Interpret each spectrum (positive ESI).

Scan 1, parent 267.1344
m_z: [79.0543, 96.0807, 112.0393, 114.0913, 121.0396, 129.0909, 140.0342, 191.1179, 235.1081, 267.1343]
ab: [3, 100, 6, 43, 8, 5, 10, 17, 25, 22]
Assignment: Mass differences fit CH4O to 235.1081. Tentative composition C13H19N2O4+. The call may need more than this one scan. Estimated probability 0.53. tR 323 s.

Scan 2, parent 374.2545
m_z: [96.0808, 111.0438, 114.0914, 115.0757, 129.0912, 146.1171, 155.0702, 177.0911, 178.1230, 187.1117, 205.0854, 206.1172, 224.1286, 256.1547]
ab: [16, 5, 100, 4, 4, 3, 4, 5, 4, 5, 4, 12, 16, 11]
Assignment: Small ions: 114.0914 C6H12NO+, 96.0808 C6H10N+. Ranked ion formulas (unconfirmed): C19H36NO6+ (79% of fragment height). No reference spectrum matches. tR 323 s.

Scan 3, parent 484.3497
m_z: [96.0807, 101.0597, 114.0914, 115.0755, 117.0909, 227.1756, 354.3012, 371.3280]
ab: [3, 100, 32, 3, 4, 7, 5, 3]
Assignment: Small ions: 114.0914 C6H12NO+, 101.0597 C5H9O2+. No formula scored well. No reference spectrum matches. tR 324 s.

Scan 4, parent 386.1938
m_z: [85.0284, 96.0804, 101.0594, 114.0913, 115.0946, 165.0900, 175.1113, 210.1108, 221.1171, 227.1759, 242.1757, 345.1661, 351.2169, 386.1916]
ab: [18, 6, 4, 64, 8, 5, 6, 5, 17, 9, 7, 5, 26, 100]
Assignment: Small ions: 114.0913 C6H12NO+, 96.0804 C6H10N+, 85.0284 C4H5O2+. No formula scored well. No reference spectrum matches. tR 325 s.

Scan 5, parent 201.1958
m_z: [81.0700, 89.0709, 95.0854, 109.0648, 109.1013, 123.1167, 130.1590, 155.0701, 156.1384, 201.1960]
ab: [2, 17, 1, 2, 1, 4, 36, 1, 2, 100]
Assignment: Peaks explained: 156.1384 C9H18NO+, 130.1590 C8H20N+, 123.1167 C9H15+, 109.0648 C7H9O+, 89.0709 C3H9N2O+, 81.0700 C6H9+. C11H25N2O+; most likely C11H24N2O as [M+H]+. No structure assigned. Estimated probability 0.83. tR 327 s.

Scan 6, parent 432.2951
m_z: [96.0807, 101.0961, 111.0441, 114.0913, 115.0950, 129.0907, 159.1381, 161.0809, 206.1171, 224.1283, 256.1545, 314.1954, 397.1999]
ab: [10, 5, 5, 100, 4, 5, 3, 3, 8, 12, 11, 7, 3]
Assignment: Fragments: 224.1283 C12H18NO3+, 114.0913 C6H12NO+. Tentative composition C22H42NO7+. Estimated probability 0.81. tR 331 s.

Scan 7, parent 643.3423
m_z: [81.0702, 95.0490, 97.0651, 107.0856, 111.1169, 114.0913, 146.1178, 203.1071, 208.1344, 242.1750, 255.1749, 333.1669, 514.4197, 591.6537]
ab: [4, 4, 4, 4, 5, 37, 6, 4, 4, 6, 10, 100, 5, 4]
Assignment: C34H52NaO10+; most likely C17H26O5 as [2M+Na]+. No structure assigned. This ion alone may not settle the call. Estimated probability 0.70. tR 331 s.

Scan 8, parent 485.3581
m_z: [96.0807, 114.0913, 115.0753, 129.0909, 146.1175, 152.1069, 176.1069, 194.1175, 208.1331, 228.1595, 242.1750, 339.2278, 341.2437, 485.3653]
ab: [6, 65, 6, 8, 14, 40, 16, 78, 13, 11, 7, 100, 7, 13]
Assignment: Fragment formulas: 339.2278 C18H31N2O4+, 194.1175 C11H16NO2+. Tentative composition C26H49N2O6+. Estimated probability 0.76. tR 333 s.

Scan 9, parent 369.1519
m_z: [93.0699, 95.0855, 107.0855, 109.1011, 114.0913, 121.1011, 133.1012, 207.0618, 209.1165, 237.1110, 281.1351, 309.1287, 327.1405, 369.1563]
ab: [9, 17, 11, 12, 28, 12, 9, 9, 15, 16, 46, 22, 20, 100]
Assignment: Mass differences fit C2H2O to 327.1405, C5H8O4 to 237.1110. Small ions: 133.1012 C10H13+, 121.1011 C9H13+, 114.0913 C6H12NO+, 109.1011 C8H13+, 107.0855 C8H11+, 95.0855 C7H11+, 93.0699 C7H9+. Ranked ion formulas (unconfirmed): C13H25N2O10+ (94% of fragment height). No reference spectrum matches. tR 336 s.

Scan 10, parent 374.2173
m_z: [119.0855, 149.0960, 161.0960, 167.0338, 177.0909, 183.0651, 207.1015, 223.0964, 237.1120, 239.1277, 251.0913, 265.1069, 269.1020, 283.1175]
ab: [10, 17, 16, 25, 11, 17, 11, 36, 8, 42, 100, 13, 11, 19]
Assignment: Peaks explained: 239.1277 C13H19O4+, 167.0338 C8H7O4+. C18H32NO7+; most likely C18H28O7 as [M+NH4]+. No structure assigned. Some main peaks are unassigned, so the spectrum may be mixed. tR 337 s.

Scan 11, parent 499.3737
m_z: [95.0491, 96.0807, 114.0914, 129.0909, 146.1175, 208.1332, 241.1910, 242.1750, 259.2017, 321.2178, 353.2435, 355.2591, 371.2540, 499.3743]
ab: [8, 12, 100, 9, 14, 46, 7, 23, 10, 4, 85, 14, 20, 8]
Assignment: Main product ions: 353.2435 C19H33N2O4+, 208.1332 C12H18NO2+, 114.0914 C6H12NO+. C27H51N2O6+; most likely C27H50N2O6 as [M+H]+. No structure assigned. Estimated probability 0.86. tR 338 s.

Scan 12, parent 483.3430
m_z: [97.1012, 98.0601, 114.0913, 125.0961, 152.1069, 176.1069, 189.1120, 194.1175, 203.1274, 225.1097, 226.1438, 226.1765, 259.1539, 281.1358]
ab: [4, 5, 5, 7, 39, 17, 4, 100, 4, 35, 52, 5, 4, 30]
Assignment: Assigned ions: 226.1438 C12H20NO3+, 194.1175 C11H16NO2+, 176.1069 C11H14NO+, 152.1069 C9H14NO+. Tentative composition C26H47N2O6+. Estimated probability 0.59. tR 345 s.

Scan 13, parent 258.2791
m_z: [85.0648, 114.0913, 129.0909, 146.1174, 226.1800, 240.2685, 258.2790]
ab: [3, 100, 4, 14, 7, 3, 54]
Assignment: Tentative composition C16H36NO+. tR 346 s.

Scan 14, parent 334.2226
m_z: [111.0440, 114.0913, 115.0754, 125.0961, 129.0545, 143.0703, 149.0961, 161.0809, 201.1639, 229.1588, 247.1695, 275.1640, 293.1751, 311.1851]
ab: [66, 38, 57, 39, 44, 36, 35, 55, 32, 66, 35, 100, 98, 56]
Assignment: The ion is C16H32NO6+. Likely class: Fatty Acyls. This scan alone may not settle the call. Estimated probability 0.96. tR 346 s.

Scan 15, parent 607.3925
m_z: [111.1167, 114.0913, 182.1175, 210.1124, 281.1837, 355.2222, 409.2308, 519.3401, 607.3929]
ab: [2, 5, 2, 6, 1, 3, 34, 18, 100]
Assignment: Small ions: 114.0913 C6H12NO+, 111.1167 C8H15+. Ranked ion formulas (unconfirmed): C31H56N2NaO8+ (94% of fragment height). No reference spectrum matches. tR 346 s.

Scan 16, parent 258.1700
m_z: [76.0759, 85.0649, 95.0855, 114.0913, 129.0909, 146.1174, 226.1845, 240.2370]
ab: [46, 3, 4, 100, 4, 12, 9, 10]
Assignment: Peaks explained: 114.0913 C6H12NO+, 76.0759 C3H10NO+. C13H24NO4+; most likely C13H23NO4 as [M+H]+. No structure assigned. Likely class: Fatty Acyls. Estimated probability 0.70. tR 347 s.

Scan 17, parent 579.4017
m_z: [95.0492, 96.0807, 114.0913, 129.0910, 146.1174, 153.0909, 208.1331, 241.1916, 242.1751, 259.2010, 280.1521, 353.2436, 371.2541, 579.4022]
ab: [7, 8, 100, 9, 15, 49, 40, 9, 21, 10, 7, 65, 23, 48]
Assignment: Fragment formulas: 353.2436 C19H33N2O4+, 153.0909 C9H13O2+, 114.0913 C6H12NO+. C32H55N2O7+; most likely C32H54N2O7 as [M+H]+. No structure assigned. Estimated probability 0.71. tR 348 s.

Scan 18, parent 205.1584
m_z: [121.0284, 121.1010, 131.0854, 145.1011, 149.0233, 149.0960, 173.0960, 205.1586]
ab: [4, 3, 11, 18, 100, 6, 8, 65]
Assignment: Fragments: 149.0960 C10H13O+, 145.1011 C11H13+, 131.0854 C10H11+. The ion is C14H21O+. Some main peaks are unassigned, so the spectrum may be mixed. tR 349 s.

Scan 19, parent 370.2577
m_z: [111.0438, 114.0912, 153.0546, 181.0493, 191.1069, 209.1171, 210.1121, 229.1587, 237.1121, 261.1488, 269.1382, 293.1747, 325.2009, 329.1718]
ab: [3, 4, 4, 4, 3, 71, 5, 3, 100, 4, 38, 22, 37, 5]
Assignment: Mass differences fit C2H7N to 325.2009. Main product ions: 325.2009 C18H29O5+, 293.1747 C17H25O4+, 269.1382 C14H21O5+, 209.1171 C12H17O3+. Tentative composition C20H36NO5+. Estimated probability 0.58. tR 350 s.

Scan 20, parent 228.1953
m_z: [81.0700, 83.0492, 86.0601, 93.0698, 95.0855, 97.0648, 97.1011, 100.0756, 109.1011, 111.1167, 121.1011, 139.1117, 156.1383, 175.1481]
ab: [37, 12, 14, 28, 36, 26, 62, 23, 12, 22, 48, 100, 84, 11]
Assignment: Fragment formulas: 156.1383 C9H18NO+, 139.1117 C9H15O+, 121.1011 C9H13+, 97.1011 C7H13+. C13H26NO2+; most likely C13H25NO2 as [M+H]+. No structure assigned. Estimated probability 0.86. tR 350 s.

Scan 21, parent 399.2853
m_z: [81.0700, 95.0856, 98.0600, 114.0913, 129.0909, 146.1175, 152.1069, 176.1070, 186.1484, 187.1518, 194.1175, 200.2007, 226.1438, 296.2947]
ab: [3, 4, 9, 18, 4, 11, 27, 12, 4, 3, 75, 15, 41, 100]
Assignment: Fragment formulas: 296.2947 C19H38NO+, 194.1175 C11H16NO2+. C21H39N2O5+; most likely C21H38N2O5 as [M+H]+. No structure assigned. Estimated probability 0.72. tR 352 s.

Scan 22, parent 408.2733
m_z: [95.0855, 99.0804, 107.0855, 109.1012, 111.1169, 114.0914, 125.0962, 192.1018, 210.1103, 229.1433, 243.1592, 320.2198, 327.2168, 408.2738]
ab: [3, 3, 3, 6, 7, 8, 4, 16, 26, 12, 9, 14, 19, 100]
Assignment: Small ions: 125.0962 C8H13O+, 114.0914 C6H12NO+, 111.1169 C8H15+, 109.1012 C8H13+, 107.0855 C8H11+, 99.0804 C6H11O+, 95.0855 C7H11+. No formula scored well. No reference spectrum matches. tR 352 s.

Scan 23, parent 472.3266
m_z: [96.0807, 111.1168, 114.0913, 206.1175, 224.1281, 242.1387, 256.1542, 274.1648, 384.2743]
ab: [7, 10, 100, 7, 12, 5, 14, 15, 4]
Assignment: Fragments: 274.1648 C13H24NO5+, 256.1542 C13H22NO4+, 224.1281 C12H18NO3+, 114.0913 C6H12NO+. C25H46NO7+; most likely C25H45NO7 as [M+H]+. No structure assigned. Likely class: Fatty Acyls. Estimated probability 0.90. tR 354 s.

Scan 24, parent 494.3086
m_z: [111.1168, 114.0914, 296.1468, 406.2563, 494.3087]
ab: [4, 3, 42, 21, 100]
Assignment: Assigned ions: 406.2563 C21H37NNaO5+, 296.1468 C13H23NNaO5+, 111.1168 C8H15+. Tentative composition C25H45NNaO7+. Estimated probability 0.52. tR 354 s.

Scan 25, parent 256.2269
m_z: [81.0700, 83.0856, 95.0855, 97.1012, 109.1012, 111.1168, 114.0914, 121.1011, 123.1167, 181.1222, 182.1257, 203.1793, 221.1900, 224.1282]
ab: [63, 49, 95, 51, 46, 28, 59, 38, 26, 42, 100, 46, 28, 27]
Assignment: Mass differences fit H2O + NH3 to 221.1900. Peaks explained: 95.0855 C7H11+, 81.0700 C6H9+. The ion is C15H30NO2+. Estimated probability 0.98. tR 354 s.

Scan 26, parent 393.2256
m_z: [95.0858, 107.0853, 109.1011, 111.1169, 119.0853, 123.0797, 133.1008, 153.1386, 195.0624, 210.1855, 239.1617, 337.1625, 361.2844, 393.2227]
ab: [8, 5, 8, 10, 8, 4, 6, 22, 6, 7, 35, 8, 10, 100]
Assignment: Mass differences fit C4H8 to 337.1625. Small ions: 153.1386 C9H17N2+, 133.1008 C10H13+, 119.0853 C9H11+, 111.1169 C8H15+, 109.1011 C8H13+, 107.0853 C8H11+, 95.0858 C7H11+. No formula scored well. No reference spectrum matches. tR 357 s.

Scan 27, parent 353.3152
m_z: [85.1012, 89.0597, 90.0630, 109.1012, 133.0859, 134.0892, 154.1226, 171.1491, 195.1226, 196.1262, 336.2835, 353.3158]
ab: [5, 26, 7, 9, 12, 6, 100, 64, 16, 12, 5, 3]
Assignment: Small ions: 154.1226 C9H16NO+, 133.0859 C6H13O3+, 109.1012 C8H13+, 89.0597 C4H9O2+. Possible markers: 89.0597 (polyethylene glycol unit). No formula scored well. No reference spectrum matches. tR 358 s.

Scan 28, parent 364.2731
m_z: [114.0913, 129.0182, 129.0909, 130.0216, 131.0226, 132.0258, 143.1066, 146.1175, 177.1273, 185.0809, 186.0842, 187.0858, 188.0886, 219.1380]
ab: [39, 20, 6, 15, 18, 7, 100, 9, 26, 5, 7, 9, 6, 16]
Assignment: Small ions: 146.1175 C7H16NO2+, 143.1066 C8H15O2+, 129.0909 C7H13O2+, 114.0913 C6H12NO+. No formula scored well. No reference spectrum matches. tR 361 s.

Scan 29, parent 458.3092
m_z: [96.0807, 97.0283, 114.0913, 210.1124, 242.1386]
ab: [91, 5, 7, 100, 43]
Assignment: Small ions: 114.0913 C6H12NO+, 97.0283 C5H5O2+, 96.0807 C6H10N+. Ranked ion formulas (unconfirmed): C24H44NO7+ (100% of fragment height). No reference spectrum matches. tR 361 s.

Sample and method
Source given for the study: environmental samples
Mass spectrometer: Q Exactive
Preparation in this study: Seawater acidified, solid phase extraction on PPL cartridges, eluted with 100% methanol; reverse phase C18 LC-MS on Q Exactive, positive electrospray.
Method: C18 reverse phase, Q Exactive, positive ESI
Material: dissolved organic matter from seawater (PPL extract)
Extract: solid phase extraction (PPL), methanol
Dataset: Lab ETNP 2017 and 2018
